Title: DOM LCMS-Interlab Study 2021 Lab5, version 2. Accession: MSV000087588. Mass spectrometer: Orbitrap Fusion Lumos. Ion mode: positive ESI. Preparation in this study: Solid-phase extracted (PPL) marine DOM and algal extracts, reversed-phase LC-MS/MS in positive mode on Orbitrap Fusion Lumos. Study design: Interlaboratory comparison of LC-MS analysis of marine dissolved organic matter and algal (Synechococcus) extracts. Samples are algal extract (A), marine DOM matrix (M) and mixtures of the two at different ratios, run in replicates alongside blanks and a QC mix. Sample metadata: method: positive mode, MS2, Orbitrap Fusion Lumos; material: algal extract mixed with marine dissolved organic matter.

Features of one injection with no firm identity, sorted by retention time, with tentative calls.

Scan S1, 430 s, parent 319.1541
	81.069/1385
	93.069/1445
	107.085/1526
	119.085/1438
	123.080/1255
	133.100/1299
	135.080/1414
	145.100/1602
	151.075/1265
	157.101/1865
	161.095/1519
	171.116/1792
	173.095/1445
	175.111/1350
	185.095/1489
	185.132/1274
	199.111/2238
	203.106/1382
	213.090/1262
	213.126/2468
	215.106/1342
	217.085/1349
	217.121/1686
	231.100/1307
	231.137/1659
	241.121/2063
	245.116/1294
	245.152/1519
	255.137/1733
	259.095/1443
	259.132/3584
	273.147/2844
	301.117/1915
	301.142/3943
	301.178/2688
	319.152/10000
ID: Composition C18H23O5+; not identified further.
Annotated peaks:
- m/z 81.069 C6H9+
- m/z 93.069 C7H9+
- m/z 107.085 C8H11+
- m/z 119.085 C9H11+
- m/z 123.080 C8H11O+
- m/z 133.100 C10H13+
- m/z 135.080 C9H11O+
- m/z 145.100 C11H13+
- m/z 151.075 C9H11O2+
- m/z 157.101 C12H13+
- m/z 161.095 C11H13O+
- m/z 171.116 C13H15+
- m/z 173.095 C12H13O+
- m/z 175.111 C12H15O+
- m/z 185.095 C13H13O+
- m/z 185.132 C14H17+
- m/z 199.111 C14H15O+
- m/z 203.106 C13H15O2+
- m/z 213.090 C14H13O2+
- m/z 213.126 C15H17O+
- m/z 215.106 C14H15O2+
- m/z 217.085 C13H13O3+
- m/z 217.121 C14H17O2+
- m/z 231.100 C14H15O3+
- m/z 231.137 C15H19O2+
- m/z 241.121 C16H17O2+
- m/z 245.116 C15H17O3+
- m/z 245.152 C16H21O2+
- m/z 255.137 C17H19O2+
- m/z 259.132 C16H19O3+
- m/z 273.147 C17H21O3+
- m/z 319.152 precursor
Candidates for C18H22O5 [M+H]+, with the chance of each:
- Laurycolactone A, CC1=CC(=O)C2(C)C1CC(=O)C1(C)C3C(=O)OC(C3C)C(O)C21 16%
- other 84%

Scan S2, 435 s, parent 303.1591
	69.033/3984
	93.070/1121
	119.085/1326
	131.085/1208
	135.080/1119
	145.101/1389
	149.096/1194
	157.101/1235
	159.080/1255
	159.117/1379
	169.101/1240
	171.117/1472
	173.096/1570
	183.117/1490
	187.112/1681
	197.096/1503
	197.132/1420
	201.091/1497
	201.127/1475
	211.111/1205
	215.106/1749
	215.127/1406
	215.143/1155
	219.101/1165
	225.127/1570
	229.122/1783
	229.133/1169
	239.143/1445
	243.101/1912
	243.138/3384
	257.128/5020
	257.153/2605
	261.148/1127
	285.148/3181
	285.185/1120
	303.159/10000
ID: Composition C18H23O4+; not identified further.
Annotated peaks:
- m/z 69.033 C4H5O+
- m/z 93.070 C7H9+
- m/z 119.085 C9H11+
- m/z 131.085 C10H11+
- m/z 135.080 C9H11O+
- m/z 145.101 C11H13+
- m/z 149.096 C10H13O+
- m/z 157.101 C12H13+
- m/z 159.080 C11H11O+
- m/z 159.117 C12H15+
- m/z 169.101 C13H13+
- m/z 171.117 C13H15+
- m/z 173.096 C12H13O+
- m/z 183.117 C14H15+
- m/z 187.112 C13H15O+
- m/z 197.096 C14H13O+
- m/z 197.132 C15H17+
- m/z 201.091 C13H13O2+
- m/z 201.127 C14H17O+
- m/z 211.111 C15H15O+
- m/z 215.106 C14H15O2+
- m/z 215.127 C11H19O4+
- m/z 215.143 C15H19O+
- m/z 219.101 C13H15O3+
- m/z 225.127 C16H17O+
- m/z 229.122 C15H17O2+
- m/z 239.143 C17H19O+
- m/z 243.101 C15H15O3+
- m/z 243.138 C16H19O2+
- m/z 257.153 C17H21O2+
- m/z 261.148 C16H21O3+
- m/z 285.148 C18H21O3+
- m/z 303.159 precursor

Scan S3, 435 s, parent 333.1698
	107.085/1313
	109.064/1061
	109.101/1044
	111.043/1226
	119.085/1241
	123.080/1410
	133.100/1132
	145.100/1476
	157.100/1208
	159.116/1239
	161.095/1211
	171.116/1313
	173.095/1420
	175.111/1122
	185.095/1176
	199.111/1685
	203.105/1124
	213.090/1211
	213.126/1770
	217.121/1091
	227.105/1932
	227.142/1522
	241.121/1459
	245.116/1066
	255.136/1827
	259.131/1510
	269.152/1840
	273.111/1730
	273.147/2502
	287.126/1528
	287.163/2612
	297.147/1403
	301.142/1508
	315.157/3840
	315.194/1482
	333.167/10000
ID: Composition C19H25O5+; not identified further.
Annotated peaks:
- m/z 107.085 C8H11+
- m/z 109.064 C7H9O+
- m/z 109.101 C8H13+
- m/z 111.043 C6H7O2+
- m/z 119.085 C9H11+
- m/z 123.080 C8H11O+
- m/z 133.100 C10H13+
- m/z 145.100 C11H13+
- m/z 157.100 C12H13+
- m/z 159.116 C12H15+
- m/z 161.095 C11H13O+
- m/z 171.116 C13H15+
- m/z 173.095 C12H13O+
- m/z 175.111 C12H15O+
- m/z 185.095 C13H13O+
- m/z 199.111 C14H15O+
- m/z 203.105 C13H15O2+
- m/z 213.090 C14H13O2+
- m/z 213.126 C15H17O+
- m/z 217.121 C14H17O2+
- m/z 227.142 C16H19O+
- m/z 241.121 C16H17O2+
- m/z 255.136 C17H19O2+
- m/z 273.111 C16H17O4+
- m/z 273.147 C17H21O3+
- m/z 287.126 C17H19O4+
- m/z 333.167 precursor

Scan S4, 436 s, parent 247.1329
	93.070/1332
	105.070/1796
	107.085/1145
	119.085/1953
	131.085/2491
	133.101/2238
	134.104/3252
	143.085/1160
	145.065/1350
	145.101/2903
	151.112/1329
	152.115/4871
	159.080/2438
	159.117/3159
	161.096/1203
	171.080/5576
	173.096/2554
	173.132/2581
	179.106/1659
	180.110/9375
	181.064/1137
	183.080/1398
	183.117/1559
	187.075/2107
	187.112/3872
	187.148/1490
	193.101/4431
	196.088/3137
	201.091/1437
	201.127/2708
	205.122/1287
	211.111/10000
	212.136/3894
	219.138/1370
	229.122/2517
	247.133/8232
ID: Likely formula C15H18O3 ([M+H]+, ion C15H19O3+).
Annotated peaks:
- m/z 93.070 C7H9+
- m/z 105.070 C8H9+
- m/z 107.085 C8H11+
- m/z 119.085 C9H11+
- m/z 131.085 C10H11+
- m/z 133.101 C10H13+
- m/z 143.085 C11H11+
- m/z 145.065 C10H9O+
- m/z 145.101 C11H13+
- m/z 151.112 C10H15O+
- m/z 159.080 C11H11O+
- m/z 159.117 C12H15+
- m/z 161.096 C11H13O+
- m/z 171.080 C12H11O+
- m/z 173.096 C12H13O+
- m/z 173.132 C13H17+
- m/z 179.106 C11H15O2+
- m/z 181.064 C13H9O+
- m/z 183.080 C13H11O+
- m/z 183.117 C14H15+
- m/z 187.075 C12H11O2+
- m/z 187.112 C13H15O+
- m/z 193.101 C15H13+
- m/z 196.088 C14H12O+•
- m/z 201.091 C13H13O2+
- m/z 201.127 C14H17O+
- m/z 205.122 C13H17O2+
- m/z 211.111 C15H15O+
- m/z 219.138 C14H19O2+
- m/z 229.122 C15H17O2+
- m/z 247.133 precursor

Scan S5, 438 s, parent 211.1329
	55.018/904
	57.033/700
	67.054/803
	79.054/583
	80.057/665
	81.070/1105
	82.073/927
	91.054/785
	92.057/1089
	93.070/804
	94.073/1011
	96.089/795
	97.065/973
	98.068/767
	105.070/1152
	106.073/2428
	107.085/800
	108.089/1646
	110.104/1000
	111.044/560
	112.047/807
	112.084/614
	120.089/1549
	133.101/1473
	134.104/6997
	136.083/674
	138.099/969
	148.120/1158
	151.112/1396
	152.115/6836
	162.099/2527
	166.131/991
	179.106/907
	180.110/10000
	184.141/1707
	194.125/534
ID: Likely formula C12H18O3 ([M+H]+, ion C12H19O3+). Some main peaks are unassigned, so the spectrum may be mixed.

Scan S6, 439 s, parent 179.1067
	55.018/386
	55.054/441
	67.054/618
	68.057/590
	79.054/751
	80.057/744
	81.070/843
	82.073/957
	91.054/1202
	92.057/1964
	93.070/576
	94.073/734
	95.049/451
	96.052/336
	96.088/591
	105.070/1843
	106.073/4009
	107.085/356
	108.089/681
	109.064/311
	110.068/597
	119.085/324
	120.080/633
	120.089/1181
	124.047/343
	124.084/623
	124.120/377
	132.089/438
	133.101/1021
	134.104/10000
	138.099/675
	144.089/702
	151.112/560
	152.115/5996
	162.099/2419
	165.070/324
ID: Best ion formula, uncertain: C11H15O2+. Some main peaks are unassigned, so the spectrum may be mixed.

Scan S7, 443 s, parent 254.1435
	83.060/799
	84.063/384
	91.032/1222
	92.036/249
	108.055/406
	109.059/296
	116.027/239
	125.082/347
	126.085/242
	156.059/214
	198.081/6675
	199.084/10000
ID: Tentatively Irgarol, CSc1nc(NC2CC2)nc(NC(C)(C)C)n1 (C11H19N5S, [M+H]+). Some main peaks are unassigned, so the spectrum may be mixed.

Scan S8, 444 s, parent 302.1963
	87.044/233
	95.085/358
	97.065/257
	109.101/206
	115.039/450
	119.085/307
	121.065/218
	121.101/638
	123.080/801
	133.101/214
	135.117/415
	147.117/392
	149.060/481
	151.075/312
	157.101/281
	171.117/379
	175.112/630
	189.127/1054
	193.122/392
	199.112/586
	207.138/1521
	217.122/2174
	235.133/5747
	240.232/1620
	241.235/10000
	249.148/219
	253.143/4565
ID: Likely formula C15H24O5 ([M+NH4]+, ion C15H28NO5+).
Annotated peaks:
- m/z 115.039 C5H7O3+
- m/z 121.101 C9H13+
- m/z 123.080 C8H11O+
- m/z 135.117 C10H15+
- m/z 149.060 C9H9O2+
- m/z 175.112 C12H15O+
- m/z 189.127 C13H17O+
- m/z 199.112 C14H15O+
- m/z 207.138 C13H19O2+
- m/z 217.122 C14H17O2+
- m/z 235.133 C14H19O3+
- m/z 253.143 C14H21O4+
